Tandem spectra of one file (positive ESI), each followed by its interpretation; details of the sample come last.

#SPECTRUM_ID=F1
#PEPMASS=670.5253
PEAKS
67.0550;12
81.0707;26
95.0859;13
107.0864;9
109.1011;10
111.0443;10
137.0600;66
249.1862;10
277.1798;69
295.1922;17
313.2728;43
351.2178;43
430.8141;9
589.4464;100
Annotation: By mass alone: 137.0600 C8H9O2+, 111.0443 C6H7O2+, 109.1011 C8H13+, 95.0859 C7H11+. CE 27.5.

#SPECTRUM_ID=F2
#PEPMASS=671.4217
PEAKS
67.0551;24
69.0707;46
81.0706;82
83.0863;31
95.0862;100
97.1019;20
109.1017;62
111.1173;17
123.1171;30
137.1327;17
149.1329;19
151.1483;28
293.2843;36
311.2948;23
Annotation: By mass alone: 151.1483 C11H19+, 149.1329 C11H17+, 137.1327 C10H17+, 123.1171 C9H15+, 111.1173 C8H15+, 109.1017 C8H13+. CE 27.5.

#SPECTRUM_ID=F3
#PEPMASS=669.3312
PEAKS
55.0552;15 "C4H7+"
57.0708;23 "C4H9+"
83.0499;78 "C5H7O+"
129.0700;11 "C10H9+"
147.1169;23 "C11H15+"
175.0156;12 "C6H8O4P+"
181.0262;100 "C5H10O5P+"
189.0313;40 "C7H10O4P+"
227.0470;20 "C10H12O4P+"
313.1199;28 "C15H22O5P+"
369.1828;40 "C19H30O5P+"
557.2077;17 "C26H39O9P2+"
613.2693;69 "C30H47O9P2+ (C4H8 lost)"
669.3314;84 "C34H55O9P2+ (precursor)"
Annotation: Likely formula C34H54O9P2 ([M+H]+, ion C34H55O9P2+). Confidence 0.85. CE 27.5.
Candidates for C34H54O9P2 [M+H]+, with the chance of each: COP(=O)(OCC1(CO)COP(=O)(Oc2ccc(C(C)(C)C)cc2C(C)(C)C)OC1)Oc1ccc(C(C)(C)C)cc1C(C)(C)C (in silico) (0.19); something else (0.81)

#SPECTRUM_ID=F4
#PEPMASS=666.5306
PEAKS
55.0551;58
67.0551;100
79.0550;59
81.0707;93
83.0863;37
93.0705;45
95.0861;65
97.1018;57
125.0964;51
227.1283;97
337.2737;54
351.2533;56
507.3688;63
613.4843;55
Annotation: By mass alone: 125.0964 C8H13O+, 97.1018 C7H13+, 95.0861 C7H11+, 93.0705 C7H9+. CE 27.5.

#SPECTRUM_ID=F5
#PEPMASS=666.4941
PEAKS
55.0551;8 "C4H7+"
67.0551;17 "C5H7+"
69.0707;8 "C5H9+"
81.0706;37 "C6H9+"
93.0705;8 "C7H9+"
95.0861;14 "C7H11+"
109.0652;12 "C7H9O+"
111.0445;13 "C6H7O2+"
137.0599;100 "C8H9O2+"
277.1802;55 "C17H25O3+"
295.1910;11 "C17H27O4+"
337.2737;31 "C21H37O3+"
351.2167;21 "C20H31O5+"
613.4467;66 "C38H61O6+ (2 H2O + NH3 lost)"
Annotation: Likely formula C38H64O8 ([M+NH4]+, ion C38H68NO8+). Confidence 0.87. CE 27.5.

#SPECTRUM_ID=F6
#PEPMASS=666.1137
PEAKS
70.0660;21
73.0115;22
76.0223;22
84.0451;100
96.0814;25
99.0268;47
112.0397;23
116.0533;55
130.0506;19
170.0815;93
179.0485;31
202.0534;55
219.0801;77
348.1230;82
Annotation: By mass alone: 170.0815 C8H12NO3+, 130.0506 C5H8NO3+, 112.0397 C5H6NO2+, 96.0814 C6H10N+. CE 27.5.

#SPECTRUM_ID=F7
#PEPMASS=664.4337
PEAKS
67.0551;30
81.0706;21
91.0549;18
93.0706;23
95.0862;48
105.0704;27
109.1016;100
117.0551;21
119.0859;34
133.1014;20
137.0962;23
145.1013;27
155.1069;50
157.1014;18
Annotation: By mass alone: 157.1014 C12H13+, 155.1069 C9H15O2+, 145.1013 C11H13+, 137.0962 C9H13O+, 133.1014 C10H13+, 119.0859 C9H11+, 117.0551 C5H9O3+, 109.1016 C8H13+, 105.0704 C8H9+. CE 27.5.

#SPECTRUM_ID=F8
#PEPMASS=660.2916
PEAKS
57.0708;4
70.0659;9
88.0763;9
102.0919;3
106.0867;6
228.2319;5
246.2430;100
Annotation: By mass alone: 106.0867 C4H12NO2+. Tentative formulas, best first: C36H42N3O9+, score 0.16. CE 27.5.

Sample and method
Species named by the depositors: Allium macrostemon
MS platform: Q Exactive
Data set: Reference metabolome of Allium macrostemon, several tissues, redundant spectra removed
